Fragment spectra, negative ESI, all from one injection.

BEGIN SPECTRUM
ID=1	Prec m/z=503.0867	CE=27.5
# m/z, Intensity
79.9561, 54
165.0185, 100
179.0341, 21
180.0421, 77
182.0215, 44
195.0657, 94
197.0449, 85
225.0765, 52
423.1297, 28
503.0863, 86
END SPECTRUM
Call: Neutral losses: SO3 to 423.1297. Formula: undetermined. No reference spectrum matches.

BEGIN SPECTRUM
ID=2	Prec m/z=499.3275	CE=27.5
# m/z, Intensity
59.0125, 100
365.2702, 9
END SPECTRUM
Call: Best ion formula, uncertain: C27H47O8-.

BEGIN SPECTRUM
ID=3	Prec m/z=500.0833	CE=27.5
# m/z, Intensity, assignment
113.0232, 5, 
137.0232, 4, 
151.0026, 8, 
257.0452, 6, C14H9O5-
284.0324, 30, C15H8O6-•
285.0396, 14, C15H9O6-
297.0402, 30, C16H9O6-
324.0511, 100, C17H10NO6- (C6H8O6 lost)
325.0547, 11, 
500.0834, 18, precursor
END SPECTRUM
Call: Likely formula C23H19NO12 ([M-H]-, ion C23H18NO12-). Confidence 0.79.

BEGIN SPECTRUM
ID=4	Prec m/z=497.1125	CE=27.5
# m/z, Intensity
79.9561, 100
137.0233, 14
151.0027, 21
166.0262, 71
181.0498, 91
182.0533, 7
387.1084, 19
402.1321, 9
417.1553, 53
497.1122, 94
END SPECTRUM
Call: Neutral losses: SO3 to 417.1553. Small ions: 166.0262 C6H4N3O3-. Formula: undetermined. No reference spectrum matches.

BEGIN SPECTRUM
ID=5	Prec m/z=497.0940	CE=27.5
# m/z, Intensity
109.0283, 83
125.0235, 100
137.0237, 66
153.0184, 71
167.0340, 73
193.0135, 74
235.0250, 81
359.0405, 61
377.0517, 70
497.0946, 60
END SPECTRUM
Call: Formula candidates: C22H17N4O10- 0.14. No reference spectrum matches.

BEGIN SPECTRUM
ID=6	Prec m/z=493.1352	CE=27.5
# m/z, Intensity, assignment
59.0125, 32, 
85.0645, 22, 
153.0548, 100, 
179.0345, 22, C9H7O4-
180.0422, 22, C9H8O4-•
284.0325, 51, C15H8O6-•
285.0401, 76, C15H9O6-
313.0717, 60, C17H13O6- (C6H12O6 lost)
475.1245, 32, C23H23O11- (H2O lost)
493.1357, 94, precursor
END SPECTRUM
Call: Ion formula C23H25O12-; adduct and structure open. Confidence 0.97.

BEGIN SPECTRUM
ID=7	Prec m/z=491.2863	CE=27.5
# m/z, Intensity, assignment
59.0125, 33, 
71.0126, 15, 
85.0281, 5, 
87.0075, 5, 
101.0233, 7, 
287.2227, 37, C16H31O4-
431.2656, 19, C22H39O8- (C2H4O2 lost)
449.2757, 41, C22H41O9- (C2H2O lost)
450.2789, 6, 
491.2863, 100, precursor
END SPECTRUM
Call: Best ion formula, uncertain: C24H43O10-. The call may need more than this one scan. Confidence 0.56.

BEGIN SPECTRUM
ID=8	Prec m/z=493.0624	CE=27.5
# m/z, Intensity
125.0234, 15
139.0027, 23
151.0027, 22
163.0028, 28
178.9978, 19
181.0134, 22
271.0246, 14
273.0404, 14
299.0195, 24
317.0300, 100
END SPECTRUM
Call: Neutral losses: C6H8O6 to 317.0300. Formula: undetermined. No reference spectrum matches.

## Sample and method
Source given for the study: Cyperus rotundus
MS platform: Q Exactive
Dataset: Reference metabolome of Cyperus rotundus, several tissues, redundant spectra removed
